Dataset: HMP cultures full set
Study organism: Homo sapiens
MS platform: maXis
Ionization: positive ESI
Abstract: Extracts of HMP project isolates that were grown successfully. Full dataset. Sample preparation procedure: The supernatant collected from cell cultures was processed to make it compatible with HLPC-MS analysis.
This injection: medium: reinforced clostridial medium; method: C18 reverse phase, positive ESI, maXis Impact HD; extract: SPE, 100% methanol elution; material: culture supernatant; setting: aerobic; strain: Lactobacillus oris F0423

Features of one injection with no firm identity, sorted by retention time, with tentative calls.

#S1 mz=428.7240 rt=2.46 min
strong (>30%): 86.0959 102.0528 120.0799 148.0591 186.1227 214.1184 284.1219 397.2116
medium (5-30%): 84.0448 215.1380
Small ions: 86.0959 C5H12N+, 84.0448 C4H6NO+. Often a marker: 86.0959 (leucine or isoleucine immonium), 84.0448 (glutamate or glutamine fragment); isomers are possible.

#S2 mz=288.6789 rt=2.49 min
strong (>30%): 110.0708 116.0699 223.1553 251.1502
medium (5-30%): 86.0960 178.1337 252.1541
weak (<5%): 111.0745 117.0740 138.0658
Small ions: 86.0960 C5H12N+. Often a marker: 86.0960 (leucine or isoleucine immonium); isomers are possible.

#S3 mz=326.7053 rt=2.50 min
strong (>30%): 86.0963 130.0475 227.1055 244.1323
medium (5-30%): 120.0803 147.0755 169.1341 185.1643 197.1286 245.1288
Small ions: 86.0963 C5H12N+. Often a marker: 86.0963 (leucine or isoleucine immonium); isomers are possible.
